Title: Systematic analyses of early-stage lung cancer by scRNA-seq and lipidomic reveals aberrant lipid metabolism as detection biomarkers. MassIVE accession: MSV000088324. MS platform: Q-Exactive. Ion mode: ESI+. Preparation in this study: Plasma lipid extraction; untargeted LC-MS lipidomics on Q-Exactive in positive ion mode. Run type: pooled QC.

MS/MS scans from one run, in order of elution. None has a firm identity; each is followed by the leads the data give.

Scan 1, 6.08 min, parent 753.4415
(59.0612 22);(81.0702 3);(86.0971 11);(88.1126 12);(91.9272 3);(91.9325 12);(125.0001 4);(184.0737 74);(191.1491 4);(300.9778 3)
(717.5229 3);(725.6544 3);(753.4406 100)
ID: By mass alone: 88.1126 C5H14N+, 86.0971 C5H12N+, 59.0612 C2H7N2+.

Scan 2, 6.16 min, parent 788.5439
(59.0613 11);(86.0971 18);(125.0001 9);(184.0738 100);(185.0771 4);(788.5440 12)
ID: Probably PS 36:2, C42H78NO10P, as [M+H]+. (p = 0.85).
Annotated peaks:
- 788.5440 = C42H79NO10P+ (precursor)
- 125.0001 = C2H6O4P+
- 86.0971 = C5H12N+

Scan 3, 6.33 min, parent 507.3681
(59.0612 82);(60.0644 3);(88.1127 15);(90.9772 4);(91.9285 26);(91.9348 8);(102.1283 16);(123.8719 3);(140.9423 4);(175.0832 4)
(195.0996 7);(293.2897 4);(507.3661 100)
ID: By mass alone: 102.1283 C6H16N+, 88.1127 C5H14N+, 59.0612 C2H7N2+.

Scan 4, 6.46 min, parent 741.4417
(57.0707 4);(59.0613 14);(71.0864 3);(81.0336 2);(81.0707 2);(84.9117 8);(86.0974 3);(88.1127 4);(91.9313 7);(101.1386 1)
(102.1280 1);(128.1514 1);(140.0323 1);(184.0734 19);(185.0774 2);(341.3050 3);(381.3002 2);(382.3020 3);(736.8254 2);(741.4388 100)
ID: By mass alone: 102.1280 C6H16N+, 88.1127 C5H14N+, 86.0974 C5H12N+, 81.0707 C6H9+, 71.0864 C5H11+, 59.0613 C2H7N2+, 57.0707 C4H9+.

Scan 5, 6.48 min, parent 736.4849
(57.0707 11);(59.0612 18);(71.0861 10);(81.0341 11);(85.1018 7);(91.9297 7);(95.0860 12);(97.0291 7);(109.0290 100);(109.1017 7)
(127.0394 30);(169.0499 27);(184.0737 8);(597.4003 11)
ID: By mass alone: 109.1017 C8H13+, 95.0860 C7H11+, 85.1018 C6H13+, 71.0861 C5H11+, 59.0612 C2H7N2+, 57.0707 C4H9+.

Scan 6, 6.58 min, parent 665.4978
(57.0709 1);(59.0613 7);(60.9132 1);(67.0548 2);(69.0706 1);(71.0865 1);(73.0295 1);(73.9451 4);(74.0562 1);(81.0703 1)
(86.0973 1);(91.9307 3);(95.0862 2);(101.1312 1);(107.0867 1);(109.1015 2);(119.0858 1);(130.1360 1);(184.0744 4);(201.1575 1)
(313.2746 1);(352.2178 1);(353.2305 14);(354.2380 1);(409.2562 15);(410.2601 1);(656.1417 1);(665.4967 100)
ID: Best ion formula, uncertain: C37H70NaO8+. This scan alone may not settle the call. (p = 0.73).
Annotated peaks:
- 665.4967 = C37H70NaO8+ (precursor)
- 409.2562 = C21H38NaO6+
- 313.2746 = C19H37O3+
- 119.0858 = C9H11+
- 109.1015 = C8H13+
- 107.0867 = C8H11+
- 95.0862 = C7H11+
- 81.0703 = C6H9+
- 73.0295 = C3H5O2+
- 71.0865 = C5H11+
- 69.0706 = C5H9+
- 67.0548 = C5H7+
- 57.0709 = C4H9+

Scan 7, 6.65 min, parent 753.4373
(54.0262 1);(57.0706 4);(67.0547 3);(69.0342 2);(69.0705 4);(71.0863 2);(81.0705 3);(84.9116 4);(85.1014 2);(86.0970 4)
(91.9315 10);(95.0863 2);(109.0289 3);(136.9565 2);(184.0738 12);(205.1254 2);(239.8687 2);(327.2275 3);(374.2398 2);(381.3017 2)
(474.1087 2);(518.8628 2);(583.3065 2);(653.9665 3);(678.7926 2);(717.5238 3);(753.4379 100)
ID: By mass alone: 95.0863 C7H11+, 86.0970 C5H12N+, 85.1014 C6H13+, 81.0705 C6H9+, 71.0863 C5H11+, 69.0705 C5H9+, 67.0547 C5H7+, 57.0706 C4H9+.

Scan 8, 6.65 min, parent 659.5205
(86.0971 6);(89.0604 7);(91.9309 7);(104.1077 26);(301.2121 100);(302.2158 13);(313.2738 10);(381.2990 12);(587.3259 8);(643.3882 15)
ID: By mass alone: 104.1077 C5H14NO+, 89.0604 C4H9O2+, 86.0971 C5H12N+.
